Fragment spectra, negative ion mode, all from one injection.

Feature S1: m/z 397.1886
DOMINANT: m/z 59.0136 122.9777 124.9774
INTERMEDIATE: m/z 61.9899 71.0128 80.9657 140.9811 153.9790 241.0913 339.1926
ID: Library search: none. No formula scored well. Small ions: 71.0128 C3H3O2-, 59.0136 C2H3O2-. It comes off at 1.7 min.

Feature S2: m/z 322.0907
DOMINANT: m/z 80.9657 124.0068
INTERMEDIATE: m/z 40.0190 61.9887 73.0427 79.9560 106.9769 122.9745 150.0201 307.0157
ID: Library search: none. No formula scored well. Small ions: 73.0427 C2H5N2O-, 40.0190 C2H2N-. It comes off at 1.8 min.

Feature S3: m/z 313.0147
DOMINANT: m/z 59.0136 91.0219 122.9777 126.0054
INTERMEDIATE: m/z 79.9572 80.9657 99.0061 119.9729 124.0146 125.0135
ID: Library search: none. No formula scored well. Small ions: 59.0136 C2H3O2-. It comes off at 1.8 min.

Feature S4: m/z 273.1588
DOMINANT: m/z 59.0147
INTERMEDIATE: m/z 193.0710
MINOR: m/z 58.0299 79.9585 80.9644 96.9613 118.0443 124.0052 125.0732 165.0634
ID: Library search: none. Candidate ion formulas, none certain: C16H21N2O2- (score 0.37, explains 37%). Small ions: 59.0147 C2H3O2-, 58.0299 C2H4NO-. It comes off at 1.8 min.

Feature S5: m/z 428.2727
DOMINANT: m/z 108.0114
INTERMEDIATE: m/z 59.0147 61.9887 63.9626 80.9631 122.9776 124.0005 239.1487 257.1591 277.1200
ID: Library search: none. No formula scored well. Small ions: 59.0147 C2H3O2-. It comes off at 1.8 min.

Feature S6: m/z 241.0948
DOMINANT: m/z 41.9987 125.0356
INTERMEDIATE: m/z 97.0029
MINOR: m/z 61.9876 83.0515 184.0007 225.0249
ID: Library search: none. Candidate ion formulas, none certain: C7H18N2O5P- (score 0.11, explains 65%); C9H13N4O4- (score 0.08, explains 62%). It comes off at 1.7 min.

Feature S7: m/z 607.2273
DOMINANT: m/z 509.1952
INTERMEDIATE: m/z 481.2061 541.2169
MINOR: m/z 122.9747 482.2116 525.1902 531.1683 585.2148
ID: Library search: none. Candidate ion formulas, none certain: C32H35N2O10- (score 0.08, explains 87%). It comes off at 1.7 min.

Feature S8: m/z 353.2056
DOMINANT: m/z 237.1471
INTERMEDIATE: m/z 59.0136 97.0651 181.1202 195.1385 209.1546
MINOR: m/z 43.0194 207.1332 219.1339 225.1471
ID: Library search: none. Candidate ion formulas, none certain: C18H29N2O5- (score 0.21, explains 81%). Small ions: 59.0136 C2H3O2-, 43.0194 C2H3O-. It comes off at 1.7 min.

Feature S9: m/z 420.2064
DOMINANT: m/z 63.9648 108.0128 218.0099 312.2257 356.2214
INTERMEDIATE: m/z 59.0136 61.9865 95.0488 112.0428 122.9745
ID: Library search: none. No formula scored well. Small ions: 112.0428 C5H6NO2-, 59.0136 C2H3O2-. It comes off at 1.8 min.

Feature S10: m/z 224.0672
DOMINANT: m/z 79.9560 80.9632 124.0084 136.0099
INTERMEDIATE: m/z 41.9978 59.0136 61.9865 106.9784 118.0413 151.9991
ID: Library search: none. No formula scored well. Small ions: 59.0136 C2H3O2-. It comes off at 1.8 min.

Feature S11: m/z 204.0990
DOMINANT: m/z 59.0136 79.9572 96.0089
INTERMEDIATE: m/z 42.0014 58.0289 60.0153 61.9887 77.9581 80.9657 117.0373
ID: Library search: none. No formula scored well. Small ions: 59.0136 C2H3O2-, 58.0289 C2H4NO-. It comes off at 1.8 min.

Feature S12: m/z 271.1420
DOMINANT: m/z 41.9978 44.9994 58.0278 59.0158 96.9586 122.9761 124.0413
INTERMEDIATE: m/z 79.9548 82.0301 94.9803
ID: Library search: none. No formula scored well. Small ions: 59.0158 C2H3O2-. It comes off at 1.7 min.

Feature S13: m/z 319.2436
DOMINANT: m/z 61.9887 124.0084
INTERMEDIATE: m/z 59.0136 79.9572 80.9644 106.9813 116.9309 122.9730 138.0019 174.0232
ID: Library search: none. No formula scored well. Small ions: 59.0136 C2H3O2-. It comes off at 1.8 min.

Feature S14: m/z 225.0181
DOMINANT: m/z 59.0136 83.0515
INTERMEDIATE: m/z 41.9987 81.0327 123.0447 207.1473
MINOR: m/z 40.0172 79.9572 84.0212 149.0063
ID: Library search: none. Candidate ion formulas, none certain: C5H9N2O6S- (score 0.41, explains 62%). Small ions: 59.0136 C2H3O2-. The spectrum may be mixed. It comes off at 1.8 min.

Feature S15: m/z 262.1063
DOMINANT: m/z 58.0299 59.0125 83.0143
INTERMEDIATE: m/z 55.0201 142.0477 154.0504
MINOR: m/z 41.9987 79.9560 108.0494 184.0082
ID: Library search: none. No formula scored well. Small ions: 58.0299 C2H4NO-, 55.0201 C3H3O-. It comes off at 1.8 min.

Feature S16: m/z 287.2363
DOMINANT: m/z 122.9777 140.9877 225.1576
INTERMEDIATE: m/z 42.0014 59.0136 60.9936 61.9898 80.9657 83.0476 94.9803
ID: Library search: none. No formula scored well. Small ions: 59.0136 C2H3O2-. It comes off at 1.8 min.

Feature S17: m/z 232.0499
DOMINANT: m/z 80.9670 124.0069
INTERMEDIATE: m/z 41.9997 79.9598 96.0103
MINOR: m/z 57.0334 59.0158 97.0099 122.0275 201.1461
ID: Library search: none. No formula scored well. Small ions: 96.0103 C4H2NO2-, 59.0158 C2H3O2-. It comes off at 1.7 min.

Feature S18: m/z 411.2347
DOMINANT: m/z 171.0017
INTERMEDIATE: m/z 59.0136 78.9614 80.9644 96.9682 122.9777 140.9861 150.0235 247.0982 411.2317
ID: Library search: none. No formula scored well. Small ions: 59.0136 C2H3O2-. It comes off at 1.8 min.

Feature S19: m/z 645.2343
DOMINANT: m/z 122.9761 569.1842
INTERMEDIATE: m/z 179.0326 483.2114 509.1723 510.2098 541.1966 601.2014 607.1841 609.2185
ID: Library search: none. No formula scored well. Precursor loses 2 H2O to 609.2185. It comes off at 1.8 min.

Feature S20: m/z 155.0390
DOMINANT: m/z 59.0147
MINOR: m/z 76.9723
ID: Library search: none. Candidate ion formulas, none certain: C4H11O4S- (score 0.22, explains 81%). It comes off at 1.8 min.

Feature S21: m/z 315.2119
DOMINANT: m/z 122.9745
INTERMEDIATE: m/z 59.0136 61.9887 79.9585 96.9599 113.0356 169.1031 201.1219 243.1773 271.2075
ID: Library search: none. No formula scored well. Small ions: 113.0356 C4H5N2O2-, 59.0136 C2H3O2-. It comes off at 1.7 min.

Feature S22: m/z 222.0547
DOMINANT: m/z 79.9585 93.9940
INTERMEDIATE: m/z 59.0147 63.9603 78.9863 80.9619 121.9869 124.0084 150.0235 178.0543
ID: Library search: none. Candidate ion formulas, none certain: C6H12N3O4S- (score 0.10, explains 73%). Small ions: 59.0147 C2H3O2-. It comes off at 1.8 min.

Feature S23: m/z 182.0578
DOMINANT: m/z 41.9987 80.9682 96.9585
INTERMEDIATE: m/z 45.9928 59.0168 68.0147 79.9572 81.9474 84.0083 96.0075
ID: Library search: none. No formula scored well. Small ions: 84.0083 C3H2NO2-, 68.0147 C3H2NO-. It comes off at 1.8 min.

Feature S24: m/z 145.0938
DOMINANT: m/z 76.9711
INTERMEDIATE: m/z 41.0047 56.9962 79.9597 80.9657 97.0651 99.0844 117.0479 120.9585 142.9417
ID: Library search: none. No formula scored well. It comes off at 1.7 min.

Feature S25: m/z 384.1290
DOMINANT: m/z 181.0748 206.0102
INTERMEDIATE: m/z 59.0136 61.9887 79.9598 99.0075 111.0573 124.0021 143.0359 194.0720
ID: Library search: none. No formula scored well. Small ions: 59.0136 C2H3O2-. It comes off at 1.8 min.

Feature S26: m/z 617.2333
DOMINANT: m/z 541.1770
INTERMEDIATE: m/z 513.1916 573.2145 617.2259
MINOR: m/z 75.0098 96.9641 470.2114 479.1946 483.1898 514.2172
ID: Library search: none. Candidate ion formulas, none certain: C30H37N2O12- (score 0.22, explains 85%). Small ions: 75.0098 C2H3O3-. It comes off at 1.8 min.

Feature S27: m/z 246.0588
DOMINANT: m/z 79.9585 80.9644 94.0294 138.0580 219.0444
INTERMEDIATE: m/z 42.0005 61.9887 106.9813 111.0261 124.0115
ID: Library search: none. No formula scored well. It comes off at 1.8 min.

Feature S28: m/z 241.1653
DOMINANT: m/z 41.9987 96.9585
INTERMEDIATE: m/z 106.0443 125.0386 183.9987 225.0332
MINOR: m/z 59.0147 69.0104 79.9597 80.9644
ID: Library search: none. No formula scored well. It comes off at 1.8 min.

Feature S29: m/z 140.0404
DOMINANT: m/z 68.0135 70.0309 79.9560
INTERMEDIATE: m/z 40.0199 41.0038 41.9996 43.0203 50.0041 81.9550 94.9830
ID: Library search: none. No formula scored well. Precursor loses C2H7N to 94.9830. It comes off at 1.8 min.

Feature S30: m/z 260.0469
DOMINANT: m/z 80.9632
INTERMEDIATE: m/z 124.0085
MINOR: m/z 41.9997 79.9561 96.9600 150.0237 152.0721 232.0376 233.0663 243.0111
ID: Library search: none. Candidate ion formulas, none certain: C14H11ClNO2- (score 0.65, explains 50%). Top candidate: [M-H]- of C14H12ClNO2. It comes off at 1.7 min.

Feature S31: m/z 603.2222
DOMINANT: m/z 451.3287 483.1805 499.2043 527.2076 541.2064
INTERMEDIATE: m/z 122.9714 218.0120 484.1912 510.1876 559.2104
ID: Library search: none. No formula scored well. It comes off at 1.8 min.

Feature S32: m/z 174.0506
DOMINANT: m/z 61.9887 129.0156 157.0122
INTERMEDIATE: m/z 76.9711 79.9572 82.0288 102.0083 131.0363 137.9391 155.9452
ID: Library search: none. No formula scored well. It comes off at 1.8 min.

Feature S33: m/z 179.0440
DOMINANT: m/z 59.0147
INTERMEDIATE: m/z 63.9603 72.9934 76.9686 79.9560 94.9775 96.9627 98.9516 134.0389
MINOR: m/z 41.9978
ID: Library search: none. Candidate ion formulas, none certain: C8H7N2O3- (score 0.94, explains 46%). Top candidate: [M-H]- of C8H8N2O3. Assuming C8H7N2O3-: main product ions: 72.9934 C2HO3-, 59.0147 C2H3O2-, 41.9978 CNO-. It comes off at 1.8 min.

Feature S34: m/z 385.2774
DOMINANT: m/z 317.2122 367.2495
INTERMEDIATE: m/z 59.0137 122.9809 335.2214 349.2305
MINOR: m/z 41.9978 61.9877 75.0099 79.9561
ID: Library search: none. No formula scored well. Small ions: 75.0099 C2H3O3-, 59.0137 C2H3O2-. It comes off at 1.7 min.

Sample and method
Sample origin: Haliotis discus hannai
MS platform: ABI Sciex 5600 TripleTOF
Method: negative ion mode, HILIC
Treatment: 31 °C acute heat for 3 hours
Acclimation: 30 °C for 62 days
Material: hepatopancreas
Run details: heat exposure: group H exposure to 31°C for 3hours; chromatography: HILIC; Acquity UPLC BEH Amide (100 x 2.1mm, 1.7µm)
Title: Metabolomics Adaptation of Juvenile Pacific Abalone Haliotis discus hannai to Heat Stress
